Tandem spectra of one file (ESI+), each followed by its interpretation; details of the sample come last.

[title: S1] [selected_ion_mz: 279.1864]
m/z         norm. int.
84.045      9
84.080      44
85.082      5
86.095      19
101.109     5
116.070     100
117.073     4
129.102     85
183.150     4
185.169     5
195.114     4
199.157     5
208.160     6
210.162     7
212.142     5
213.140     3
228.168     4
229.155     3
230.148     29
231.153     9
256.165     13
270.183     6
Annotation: Tentative composition C19H23N2+. This scan alone may not settle the call. Much of the strong signal is not assigned to this ion. tR 134 s.

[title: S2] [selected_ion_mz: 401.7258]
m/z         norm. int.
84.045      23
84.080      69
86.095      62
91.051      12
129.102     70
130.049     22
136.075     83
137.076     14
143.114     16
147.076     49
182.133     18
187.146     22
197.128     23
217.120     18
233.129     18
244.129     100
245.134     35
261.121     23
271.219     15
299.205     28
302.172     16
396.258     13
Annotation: Small ions: 130.049 C5H8NO3+, 86.095 C5H12N+, 84.080 C5H10N+, 84.045 C4H6NO+. tR 134 s.

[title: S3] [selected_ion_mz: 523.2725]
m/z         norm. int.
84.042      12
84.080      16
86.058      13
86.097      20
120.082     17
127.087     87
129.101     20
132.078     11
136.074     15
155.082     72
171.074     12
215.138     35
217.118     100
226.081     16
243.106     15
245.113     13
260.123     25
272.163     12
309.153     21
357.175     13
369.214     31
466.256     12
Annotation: Small ions: 120.082 C8H10N+, 86.097 C5H12N+, 84.080 C5H10N+. tR 134 s.

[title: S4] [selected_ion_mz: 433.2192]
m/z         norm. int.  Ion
84.043      12          C4H6NO+
84.081      4           C5H10N+
86.060      5           C4H8NO+
86.096      18          C5H12N+
102.055     7           C4H8NO2+
110.068     6
112.087     5           C5H10N3+
120.080     12          C8H10N+
129.065     5           C5H9N2O2+
129.102     7           C6H13N2O+
157.133     10          C8H17N2O+
159.086     6           C5H11N4O2+
166.089     5
181.098     9           C9H13N2O2+
183.153     5
209.095     7           C15H13O+
217.121     7           C14H17O2+
251.119     5           C16H15N2O+
268.134     7           C17H18NO2+
286.149     28          C11H20N5O4+
388.163     5           C18H22N5O5+ (C2H7N lost)
433.217     100         C20H29N6O5+ precursor
Annotation: Tentative composition C20H29N6O5+. Confidence 0.58. tR 135 s.

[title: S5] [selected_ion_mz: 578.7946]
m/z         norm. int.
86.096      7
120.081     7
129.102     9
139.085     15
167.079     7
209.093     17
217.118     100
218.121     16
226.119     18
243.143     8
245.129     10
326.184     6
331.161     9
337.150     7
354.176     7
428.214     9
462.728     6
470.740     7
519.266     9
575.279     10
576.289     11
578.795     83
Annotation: Small ions: 120.081 C8H10N+, 86.096 C5H12N+. tR 135 s.

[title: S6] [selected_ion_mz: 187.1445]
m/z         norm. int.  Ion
81.065      4
84.080      100         C5H10N+
85.075      2
86.095      66          C5H12N+
87.087      2
95.052      4
99.089      3
101.111     4
111.092     3
118.925     3
129.062     4
129.101     14          C6H13N2O+ (C3H6O lost)
130.089     7
132.103     3
136.959     2
144.999     2
147.113     9           C6H15N2O2+ (C3H4 lost)
163.114     2
164.076     4
Annotation: Likely formula C9H18N2O2 ([M+H]+, ion C9H19N2O2+). Class: Carboxylic acids and derivatives. Confidence 0.80. tR 136 s.

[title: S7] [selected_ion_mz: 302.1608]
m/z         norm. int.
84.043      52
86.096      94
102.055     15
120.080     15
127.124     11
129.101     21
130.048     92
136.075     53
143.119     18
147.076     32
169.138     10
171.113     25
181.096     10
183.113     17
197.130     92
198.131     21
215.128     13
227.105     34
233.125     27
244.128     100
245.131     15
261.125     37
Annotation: Small ions: 143.119 C7H15N2O+, 102.055 C4H8NO2+, 86.096 C5H12N+. tR 137 s.

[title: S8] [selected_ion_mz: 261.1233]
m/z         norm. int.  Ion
84.079      4
86.058      16
116.067     10
120.080     89          C8H10N+
121.084     8
141.072     4
145.105     4
152.067     4
169.065     5           C12H9O+ (C2H8N2O2 lost)
170.066     14
170.095     5           C12H12N+ (C2H5NO3 lost)
175.102     4
184.117     4
187.124     20          C12H15N2+ (C2H2O3 lost)
197.129     6
210.129     5
215.117     24          C13H15N2O+ (CH2O2 lost)
216.122     7
233.125     6
243.113     10          C14H15N2O2+ (H2O lost)
243.138     5
261.122     100         C14H17N2O3+ precursor
Annotation: Likely formula C14H16N2O3 ([M+H]+, ion C14H17N2O3+). This scan alone may not settle the call. Confidence 0.75. tR 137 s.

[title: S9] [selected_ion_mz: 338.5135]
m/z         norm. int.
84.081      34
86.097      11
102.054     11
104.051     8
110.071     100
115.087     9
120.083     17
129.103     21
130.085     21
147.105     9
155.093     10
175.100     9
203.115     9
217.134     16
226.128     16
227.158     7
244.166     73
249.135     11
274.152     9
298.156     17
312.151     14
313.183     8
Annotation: Small ions: 129.103 C6H13N2O+, 115.087 C5H11N2O+, 102.054 C4H8NO2+, 86.097 C5H12N+, 84.081 C5H10N+. tR 137 s.

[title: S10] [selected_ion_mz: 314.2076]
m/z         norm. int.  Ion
84.044      12          C4H6NO+
86.096      25          C5H12N+
98.096      8           C6H12N+
110.074     8
112.109     12
113.106     10
120.079     7
129.105     15
141.143     10
149.107     6           C9H13N2+
155.120     24
156.100     9
169.136     19
173.096     6           C12H13O+
197.128     29          C10H17N2O2+
201.122     100         C9H17N2O3+
202.125     18
211.126     7
229.121     8
237.138     7
240.138     7
314.211     7
Annotation: Composition C15H28N3O4+; not identified further. Class: Carboxylic acids and derivatives. This scan alone may not settle the call. Confidence 0.97. tR 138 s.

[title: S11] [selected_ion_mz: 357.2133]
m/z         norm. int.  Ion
84.044      54          C4H6NO+
84.080      53          C5H10N+
86.096      100         C5H12N+
101.070     12          C4H9N2O+
102.056     20          C4H8NO2+
115.085     13          C5H11N2O+
120.081     18          C8H10N+
129.102     88          C6H13N2O+
130.051     20          C8H6N2+•
148.061     65          C5H10NO4+
172.063     11          C10H8N2O+•
183.147     15          C10H19N2O+
197.129     13          C10H17N2O2+
198.123     20          C9H16N3O2+
200.174     12
213.145     25
226.120     73
228.133     27          C10H18N3O3+
243.140     12
260.169     11
261.176     16
339.202     31          C16H27N4O4+ (H2O lost)
Annotation: Likely formula C16H28N4O5 ([M+H]+, ion C16H29N4O5+). Confidence 0.84. tR 139 s.

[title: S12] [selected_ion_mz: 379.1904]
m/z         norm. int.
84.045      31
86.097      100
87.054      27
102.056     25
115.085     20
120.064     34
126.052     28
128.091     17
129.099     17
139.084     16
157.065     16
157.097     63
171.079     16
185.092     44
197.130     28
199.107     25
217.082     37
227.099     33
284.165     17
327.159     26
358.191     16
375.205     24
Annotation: Small ions: 115.085 C5H11N2O+, 87.054 C3H7N2O+, 86.097 C5H12N+, 84.045 C4H6NO+. tR 140 s.

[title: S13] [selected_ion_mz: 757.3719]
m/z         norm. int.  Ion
129.104     5
130.051     6           C8H6N2+•
141.105     5
143.083     5
155.081     6           C7H11N2O2+
157.097     29          C7H13N2O2+
171.077     9           C7H11N2O3+
185.094     20
195.114     6           C10H15N2O2+
227.104     22
234.105     5           C17H14O+•
282.146     12
324.153     15
524.269     11
573.286     10
662.831     5
670.347     5
671.332     5           C28H47N8O11+ (C4H6O2 lost)
739.357     7           C32H51N8O12+ (H2O lost)
754.349     5
755.351     6
757.369     100         C32H53N8O13+ precursor
Annotation: Likely formula C32H52N8O13 ([M+H]+, ion C32H53N8O13+). This scan alone may not settle the call. Confidence 0.75. tR 140 s.

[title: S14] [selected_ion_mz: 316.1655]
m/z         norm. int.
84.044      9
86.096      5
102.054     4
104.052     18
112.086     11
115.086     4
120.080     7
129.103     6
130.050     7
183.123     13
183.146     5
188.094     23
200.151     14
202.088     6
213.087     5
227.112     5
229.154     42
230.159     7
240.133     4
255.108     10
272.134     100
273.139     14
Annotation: Small ions: 86.096 C5H12N+, 84.044 C4H6NO+. tR 141 s.

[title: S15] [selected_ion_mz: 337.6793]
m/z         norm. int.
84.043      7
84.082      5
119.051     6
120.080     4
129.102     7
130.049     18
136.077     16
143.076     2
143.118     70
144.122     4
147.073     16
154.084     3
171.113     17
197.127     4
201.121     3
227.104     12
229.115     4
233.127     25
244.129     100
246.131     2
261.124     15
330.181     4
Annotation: Small ions: 130.049 C5H8NO3+, 84.082 C5H10N+. tR 141 s.

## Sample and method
Organism listed for the study: Homo sapiens
Acquired on: maXis
Study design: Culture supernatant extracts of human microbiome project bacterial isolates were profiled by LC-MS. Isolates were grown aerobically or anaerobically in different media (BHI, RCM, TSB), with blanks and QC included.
Medium: brain heart infusion broth
Strain: Staphylococcus epidermidis NIHLM001
Material: culture supernatant
Setting: aerobic
Method: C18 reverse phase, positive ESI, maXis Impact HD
Extract: SPE, 100% methanol elution
Data set: HMP cultures full set
